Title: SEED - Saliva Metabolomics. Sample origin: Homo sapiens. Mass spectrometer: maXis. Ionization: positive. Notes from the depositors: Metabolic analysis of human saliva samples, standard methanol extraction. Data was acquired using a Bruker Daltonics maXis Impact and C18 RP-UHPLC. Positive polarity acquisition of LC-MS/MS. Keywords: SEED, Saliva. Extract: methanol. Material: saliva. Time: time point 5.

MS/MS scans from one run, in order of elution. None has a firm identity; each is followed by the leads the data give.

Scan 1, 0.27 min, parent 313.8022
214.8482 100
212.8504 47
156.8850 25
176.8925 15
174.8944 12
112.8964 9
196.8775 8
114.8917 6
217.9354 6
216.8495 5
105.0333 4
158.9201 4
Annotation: Reads as inorganic or metal-containing ion. Estimated probability 0.80.

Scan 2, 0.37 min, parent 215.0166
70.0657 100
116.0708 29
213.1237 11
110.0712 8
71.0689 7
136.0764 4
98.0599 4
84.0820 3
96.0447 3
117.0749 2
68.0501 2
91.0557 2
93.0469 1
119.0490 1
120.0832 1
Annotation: Formula: undetermined. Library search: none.

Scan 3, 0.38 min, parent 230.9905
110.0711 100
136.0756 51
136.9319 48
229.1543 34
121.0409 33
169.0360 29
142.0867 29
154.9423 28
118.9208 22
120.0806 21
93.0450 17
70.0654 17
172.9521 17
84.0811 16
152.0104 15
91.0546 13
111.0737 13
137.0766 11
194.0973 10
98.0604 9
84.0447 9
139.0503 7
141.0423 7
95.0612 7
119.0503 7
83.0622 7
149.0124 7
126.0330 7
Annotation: Formula: undetermined. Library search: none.

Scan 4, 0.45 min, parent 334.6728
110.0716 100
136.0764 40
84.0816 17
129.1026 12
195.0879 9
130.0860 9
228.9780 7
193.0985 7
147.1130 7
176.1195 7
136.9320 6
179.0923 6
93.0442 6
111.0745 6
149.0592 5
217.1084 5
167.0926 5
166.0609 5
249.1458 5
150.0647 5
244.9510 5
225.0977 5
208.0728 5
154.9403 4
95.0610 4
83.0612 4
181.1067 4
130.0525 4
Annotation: Low-mass fragments fit 84.0816 C5H10N+. Often a marker: 84.0816 (lysine or pipecolate immonium); isomers are possible. Formula: undetermined. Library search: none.

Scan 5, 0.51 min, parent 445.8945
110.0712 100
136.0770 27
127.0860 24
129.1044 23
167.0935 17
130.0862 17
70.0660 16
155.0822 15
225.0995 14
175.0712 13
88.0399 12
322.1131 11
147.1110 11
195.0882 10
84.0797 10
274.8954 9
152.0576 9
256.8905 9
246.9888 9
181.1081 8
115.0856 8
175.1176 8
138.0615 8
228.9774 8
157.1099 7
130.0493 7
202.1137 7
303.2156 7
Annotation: Low-mass fragments fit 136.0770 C8H10NO+, 110.0712 C5H8N3+, 88.0399 C3H6NO2+, 70.0660 C4H8N+. Often a marker: 136.0770 (tyrosine immonium), 110.0712 (histidine immonium), 70.0660 (proline immonium); isomers are possible. Formula: undetermined. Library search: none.

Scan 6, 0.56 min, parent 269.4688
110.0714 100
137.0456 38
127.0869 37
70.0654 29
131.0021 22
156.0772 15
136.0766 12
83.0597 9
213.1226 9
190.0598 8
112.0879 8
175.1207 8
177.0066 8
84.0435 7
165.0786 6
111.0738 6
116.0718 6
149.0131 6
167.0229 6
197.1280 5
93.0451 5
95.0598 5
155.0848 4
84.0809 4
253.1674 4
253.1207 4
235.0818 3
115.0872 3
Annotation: Formula: undetermined. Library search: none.

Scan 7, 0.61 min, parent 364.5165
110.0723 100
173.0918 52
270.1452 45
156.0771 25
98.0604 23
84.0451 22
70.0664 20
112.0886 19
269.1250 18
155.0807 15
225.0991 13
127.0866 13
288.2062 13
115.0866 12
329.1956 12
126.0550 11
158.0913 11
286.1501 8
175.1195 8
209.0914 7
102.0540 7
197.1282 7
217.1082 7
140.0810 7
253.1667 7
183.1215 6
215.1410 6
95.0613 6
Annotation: Low-mass fragments fit 115.0866 C5H11N2O+, 95.0613 C5H7N2+, 84.0451 C4H6NO+, 70.0664 C4H8N+. Often a marker: 84.0451 (glutamate or glutamine fragment), 70.0664 (proline immonium); isomers are possible. Formula: undetermined. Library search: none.

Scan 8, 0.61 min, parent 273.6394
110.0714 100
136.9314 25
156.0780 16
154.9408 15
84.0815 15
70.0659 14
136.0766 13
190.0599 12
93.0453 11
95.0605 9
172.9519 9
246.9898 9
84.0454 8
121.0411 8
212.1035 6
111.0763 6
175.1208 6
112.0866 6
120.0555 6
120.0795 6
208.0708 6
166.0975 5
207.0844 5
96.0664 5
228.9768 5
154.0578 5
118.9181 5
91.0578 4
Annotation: Low-mass fragments fit 70.0659 C4H8N+. Formula: undetermined. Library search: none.

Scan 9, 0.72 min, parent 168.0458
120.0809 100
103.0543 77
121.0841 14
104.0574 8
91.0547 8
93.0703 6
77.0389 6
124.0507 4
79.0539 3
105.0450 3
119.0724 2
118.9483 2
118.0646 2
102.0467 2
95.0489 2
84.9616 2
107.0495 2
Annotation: Low-mass fragments fit 103.0543 C8H7+, 93.0703 C7H9+, 91.0547 C7H7+. Formula: undetermined. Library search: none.

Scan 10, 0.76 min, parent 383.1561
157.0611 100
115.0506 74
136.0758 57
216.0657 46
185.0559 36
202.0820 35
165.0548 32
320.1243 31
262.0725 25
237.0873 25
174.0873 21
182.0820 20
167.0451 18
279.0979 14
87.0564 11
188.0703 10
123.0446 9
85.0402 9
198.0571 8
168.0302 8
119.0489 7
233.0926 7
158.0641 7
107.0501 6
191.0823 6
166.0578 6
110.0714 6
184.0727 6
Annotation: Likely Ser-Asn-Tyr, NC(=O)CC(NC(=O)C(N)CO)C(=O)NC(Cc1ccc(O)cc1)C(=O)O or a close isomer (C16H22N4O7, [M+H]+). Likely class: Polypeptides. Estimated probability 0.70.
Peak formulas, by exact mass: 85.0402 C3H5N2O+; 87.0564 C3H7N2O+; 107.0501 C7H7O+; 110.0714 C5H8N3+; 115.0506 C4H7N2O2+; 119.0489 C8H7O+; 123.0446 C7H7O2+; 136.0758 C8H10NO+; 157.0611 C6H9N2O3+; 165.0548 C9H9O3+; 167.0451 C7H7N2O3+; 168.0302 C7H6NO4+; 174.0873 C6H12N3O3+; 182.0820 C9H12NO3+; 184.0727 C7H10N3O3+; 185.0559 C7H9N2O4+; 188.0703 C11H10NO2+; 191.0823 C10H11N2O2+; 202.0820 C7H12N3O4+; 216.0657 C12H10NO3+; 233.0926 C12H13N2O3+; 237.0873 C11H13N2O4+; 262.0725 C13H12NO5+; 279.0979 C13H15N2O5+; 320.1243 C15H18N3O5+ (loss of CH5NO2)
Structure candidates for C16H22N4O7 [M+H]+, most likely first: Ser-Asn-Tyr, NC(=O)CC(NC(=O)C(N)CO)C(=O)NC(Cc1ccc(O)cc1)C(=O)O: 0.70; not listed: 0.30

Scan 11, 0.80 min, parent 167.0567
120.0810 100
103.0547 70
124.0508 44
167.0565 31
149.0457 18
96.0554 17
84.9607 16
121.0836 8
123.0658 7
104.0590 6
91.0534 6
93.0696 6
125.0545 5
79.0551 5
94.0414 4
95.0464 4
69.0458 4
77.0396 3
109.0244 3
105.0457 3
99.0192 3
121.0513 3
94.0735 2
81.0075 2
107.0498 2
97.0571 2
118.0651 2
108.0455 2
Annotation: Composition C6H7N4O2+; not identified further. Some main peaks are unassigned, so the spectrum may be mixed.

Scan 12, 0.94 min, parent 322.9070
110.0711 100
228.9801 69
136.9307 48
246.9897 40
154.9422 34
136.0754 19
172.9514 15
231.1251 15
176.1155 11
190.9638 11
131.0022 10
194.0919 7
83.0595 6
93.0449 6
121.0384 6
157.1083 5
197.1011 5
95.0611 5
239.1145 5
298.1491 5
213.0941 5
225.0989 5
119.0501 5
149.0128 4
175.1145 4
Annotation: Low-mass fragments fit 110.0711 C5H8N3+, 95.0611 C5H7N2+, 93.0449 C5H5N2+. Often a marker: 110.0711 (histidine immonium); isomers are possible. Formula: undetermined. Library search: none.

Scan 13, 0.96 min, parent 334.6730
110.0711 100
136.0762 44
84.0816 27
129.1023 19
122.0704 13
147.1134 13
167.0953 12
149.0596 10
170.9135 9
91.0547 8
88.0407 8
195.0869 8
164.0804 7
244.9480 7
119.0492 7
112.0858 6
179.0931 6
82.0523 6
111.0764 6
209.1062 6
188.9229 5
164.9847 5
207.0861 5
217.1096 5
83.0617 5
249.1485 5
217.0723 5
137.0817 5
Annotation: Low-mass fragments fit 110.0711 C5H8N3+, 91.0547 C7H7+, 88.0407 C3H6NO2+, 84.0816 C5H10N+, 83.0617 C4H7N2+. Often a marker: 110.0711 (histidine immonium), 84.0816 (lysine or pipecolate immonium); isomers are possible. Formula: undetermined. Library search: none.

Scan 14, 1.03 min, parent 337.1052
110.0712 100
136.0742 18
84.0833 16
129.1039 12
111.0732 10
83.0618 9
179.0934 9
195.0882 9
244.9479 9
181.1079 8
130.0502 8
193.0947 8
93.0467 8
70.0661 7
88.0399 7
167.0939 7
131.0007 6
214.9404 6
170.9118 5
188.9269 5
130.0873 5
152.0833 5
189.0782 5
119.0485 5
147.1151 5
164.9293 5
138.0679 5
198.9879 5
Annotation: Low-mass fragments fit 130.0873 C6H12NO2+, 130.0502 C5H8NO3+, 110.0712 C5H8N3+, 88.0399 C3H6NO2+, 70.0661 C4H8N+. Often a marker: 110.0712 (histidine immonium); isomers are possible. Formula: undetermined. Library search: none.

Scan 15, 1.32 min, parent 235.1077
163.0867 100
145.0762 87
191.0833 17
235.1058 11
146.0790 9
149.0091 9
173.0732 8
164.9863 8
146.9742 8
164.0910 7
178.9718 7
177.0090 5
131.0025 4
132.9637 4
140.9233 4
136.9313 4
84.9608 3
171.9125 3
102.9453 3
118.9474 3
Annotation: C12H15N2O3+; most likely C12H14N2O3 as [M+H]+. No structure assigned. Estimated probability 0.87.
Peak formulas, by exact mass: 145.0762 C9H9N2+ (loss of C3H6O3); 163.0867 C9H11N2O+ (loss of C3H4O2); 191.0833 C10H11N2O2+ (loss of C2H4O); 235.1058 C12H15N2O3+ (precursor)

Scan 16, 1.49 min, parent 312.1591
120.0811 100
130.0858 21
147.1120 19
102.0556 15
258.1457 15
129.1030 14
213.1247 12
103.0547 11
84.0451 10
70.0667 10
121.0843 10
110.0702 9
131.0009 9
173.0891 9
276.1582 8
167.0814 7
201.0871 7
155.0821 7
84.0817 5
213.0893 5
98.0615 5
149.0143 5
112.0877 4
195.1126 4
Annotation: Low-mass fragments fit 120.0811 C8H10N+, 103.0547 C8H7+, 102.0556 C4H8NO2+, 84.0817 C5H10N+, 84.0451 C4H6NO+. Often a marker: 120.0811 (phenylalanine immonium); isomers are possible. Formula: undetermined. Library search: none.

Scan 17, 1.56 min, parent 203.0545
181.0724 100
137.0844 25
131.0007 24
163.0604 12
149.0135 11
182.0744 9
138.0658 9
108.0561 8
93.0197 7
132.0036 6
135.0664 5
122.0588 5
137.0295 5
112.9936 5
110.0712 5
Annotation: Composition C7H8N4NaO2+; not identified further. Another ion of the same compound would help confirm this. Some main peaks are unassigned, so the spectrum may be mixed.

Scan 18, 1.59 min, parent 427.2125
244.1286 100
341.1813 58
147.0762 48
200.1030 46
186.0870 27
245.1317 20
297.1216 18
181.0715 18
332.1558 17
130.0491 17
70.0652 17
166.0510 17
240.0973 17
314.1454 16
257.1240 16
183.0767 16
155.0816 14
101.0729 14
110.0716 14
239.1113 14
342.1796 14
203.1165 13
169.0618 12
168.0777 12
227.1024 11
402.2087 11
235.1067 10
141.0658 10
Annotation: Low-mass fragments fit 147.0762 C5H11N2O3+, 141.0658 C6H9N2O2+, 70.0652 C4H8N+. Often a marker: 70.0652 (proline immonium); isomers are possible. Formula: undetermined. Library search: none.

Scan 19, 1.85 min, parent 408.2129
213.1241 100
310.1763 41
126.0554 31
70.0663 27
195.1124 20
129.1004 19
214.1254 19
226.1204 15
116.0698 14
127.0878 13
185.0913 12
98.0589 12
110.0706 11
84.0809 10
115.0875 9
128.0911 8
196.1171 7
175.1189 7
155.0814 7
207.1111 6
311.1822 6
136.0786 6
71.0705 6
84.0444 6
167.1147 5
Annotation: Low-mass fragments fit 127.0878 C6H11N2O+, 116.0698 C5H10NO2+, 115.0875 C5H11N2O+, 84.0809 C5H10N+, 84.0444 C4H6NO+, 70.0663 C4H8N+. Often a marker: 70.0663 (proline immonium); isomers are possible. Formula: undetermined. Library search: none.
